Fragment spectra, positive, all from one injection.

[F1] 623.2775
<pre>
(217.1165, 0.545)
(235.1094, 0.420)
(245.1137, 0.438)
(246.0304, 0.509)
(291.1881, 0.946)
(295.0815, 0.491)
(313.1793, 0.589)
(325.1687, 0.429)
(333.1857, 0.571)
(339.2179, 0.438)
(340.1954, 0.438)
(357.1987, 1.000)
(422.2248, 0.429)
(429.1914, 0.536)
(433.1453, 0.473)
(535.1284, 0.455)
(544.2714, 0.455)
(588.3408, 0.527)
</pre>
Tentative composition C25H43N4O14+. tR 311 s.
Peak assignments: 340.1954 C14H30NO8+; 333.1857 C23H25O2+; 245.1137 C10H17N2O5+; 217.1165 C9H17N2O4+
Structure candidates for C25H42N4O14 [M+H]+, most likely first: 46% Allosamidin, CC(=O)NC1C(OC2C(CO)OC(OC3C(O)C4N=C(N(C)C)OC4C3CO)C(NC(C)=O)C2O)OC(CO)C(O)C1O; 54% something else

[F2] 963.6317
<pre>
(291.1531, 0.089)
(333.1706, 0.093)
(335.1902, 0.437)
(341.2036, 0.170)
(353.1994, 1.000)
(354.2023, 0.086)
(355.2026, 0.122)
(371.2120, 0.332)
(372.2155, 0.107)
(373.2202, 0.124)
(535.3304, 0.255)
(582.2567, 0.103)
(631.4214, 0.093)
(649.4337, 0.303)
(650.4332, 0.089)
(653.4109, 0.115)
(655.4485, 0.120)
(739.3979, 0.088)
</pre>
C52H92NaO14+; most likely C26H46O7 as [2M+Na]+. No structure assigned. Another ion of the same compound would help confirm this. tR 373 s.
Peak assignments: 535.3304 C30H47O8+; 353.1994 C19H29O6+; 291.1531 C15H24NaO4+

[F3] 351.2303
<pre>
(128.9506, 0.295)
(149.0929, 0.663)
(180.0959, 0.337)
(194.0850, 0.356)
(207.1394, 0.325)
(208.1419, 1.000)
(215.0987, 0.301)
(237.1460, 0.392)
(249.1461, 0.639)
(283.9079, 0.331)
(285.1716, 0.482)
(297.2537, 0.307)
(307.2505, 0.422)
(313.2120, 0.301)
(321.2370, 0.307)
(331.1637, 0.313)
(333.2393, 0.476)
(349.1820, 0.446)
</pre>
Composition C22H32NaO2+; not identified further. Another ion of the same compound would help confirm this. tR 466 s.

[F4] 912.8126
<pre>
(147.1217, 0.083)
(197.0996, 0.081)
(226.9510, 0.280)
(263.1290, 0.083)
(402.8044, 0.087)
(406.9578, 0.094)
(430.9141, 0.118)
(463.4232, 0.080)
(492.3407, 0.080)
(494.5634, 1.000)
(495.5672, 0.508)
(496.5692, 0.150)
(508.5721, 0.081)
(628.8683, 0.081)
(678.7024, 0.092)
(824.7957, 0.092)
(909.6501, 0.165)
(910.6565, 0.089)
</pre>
Tentative composition C58H106NO6+. This scan alone may not settle the call. Much of the strong signal is not assigned to this ion. tR 635 s.

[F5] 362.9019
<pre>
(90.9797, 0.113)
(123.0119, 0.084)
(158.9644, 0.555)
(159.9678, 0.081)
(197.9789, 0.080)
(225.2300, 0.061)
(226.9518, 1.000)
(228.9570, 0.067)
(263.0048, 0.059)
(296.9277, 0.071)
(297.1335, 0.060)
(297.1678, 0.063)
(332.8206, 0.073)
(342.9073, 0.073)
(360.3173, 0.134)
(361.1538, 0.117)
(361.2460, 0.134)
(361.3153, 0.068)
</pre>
Likely inorganic or metal-containing ion. This scan alone may not settle the call. tR 647 s.

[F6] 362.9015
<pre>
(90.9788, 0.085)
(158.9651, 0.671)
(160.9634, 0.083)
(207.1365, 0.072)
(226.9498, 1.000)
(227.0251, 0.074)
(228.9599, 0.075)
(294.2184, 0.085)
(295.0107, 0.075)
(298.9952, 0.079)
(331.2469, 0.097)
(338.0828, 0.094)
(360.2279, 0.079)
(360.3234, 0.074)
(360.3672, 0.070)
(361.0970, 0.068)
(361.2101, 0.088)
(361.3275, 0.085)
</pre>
Likely inorganic or metal-containing ion. This scan alone may not settle the call. tR 648 s.

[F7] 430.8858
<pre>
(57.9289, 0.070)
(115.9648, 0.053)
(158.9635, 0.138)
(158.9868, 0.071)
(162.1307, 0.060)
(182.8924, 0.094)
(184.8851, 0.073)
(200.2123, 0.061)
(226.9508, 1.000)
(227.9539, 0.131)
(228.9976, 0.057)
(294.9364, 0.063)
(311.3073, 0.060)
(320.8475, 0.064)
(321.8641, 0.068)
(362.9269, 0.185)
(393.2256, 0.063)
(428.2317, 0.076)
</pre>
Likely inorganic or metal-containing ion. This scan alone may not settle the call. tR 661 s.

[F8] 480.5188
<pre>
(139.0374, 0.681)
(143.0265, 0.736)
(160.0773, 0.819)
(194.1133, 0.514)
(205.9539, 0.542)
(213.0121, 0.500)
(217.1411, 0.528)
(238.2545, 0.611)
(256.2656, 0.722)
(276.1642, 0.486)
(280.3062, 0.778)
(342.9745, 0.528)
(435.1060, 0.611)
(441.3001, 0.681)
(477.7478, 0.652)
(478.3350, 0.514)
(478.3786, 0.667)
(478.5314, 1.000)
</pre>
Tentative composition C32H66NO+. This scan alone may not settle the call. tR 681 s.

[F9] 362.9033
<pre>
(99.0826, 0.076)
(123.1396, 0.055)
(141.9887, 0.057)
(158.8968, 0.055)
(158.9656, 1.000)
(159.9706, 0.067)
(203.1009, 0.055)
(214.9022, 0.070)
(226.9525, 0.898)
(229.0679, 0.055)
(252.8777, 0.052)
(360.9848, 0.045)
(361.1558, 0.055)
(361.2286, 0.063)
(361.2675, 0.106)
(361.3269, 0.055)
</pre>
Likely inorganic or metal-containing ion. tR 711 s.

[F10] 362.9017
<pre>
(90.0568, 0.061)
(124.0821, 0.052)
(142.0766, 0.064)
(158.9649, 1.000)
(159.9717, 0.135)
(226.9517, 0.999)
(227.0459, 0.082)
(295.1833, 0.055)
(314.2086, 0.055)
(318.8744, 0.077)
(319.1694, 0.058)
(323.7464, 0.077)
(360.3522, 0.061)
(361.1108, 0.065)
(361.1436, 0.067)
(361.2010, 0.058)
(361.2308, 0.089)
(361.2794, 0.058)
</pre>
Likely inorganic or metal-containing ion. tR 742 s.

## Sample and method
Species: Cyanobacteria
Mass spectrometer: maXis
Preparation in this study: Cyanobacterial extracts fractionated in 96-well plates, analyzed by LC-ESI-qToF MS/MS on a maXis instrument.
Sample: method: LC-ESI-qToF MS/MS, maXis
Study: Cyanobacteria
Repository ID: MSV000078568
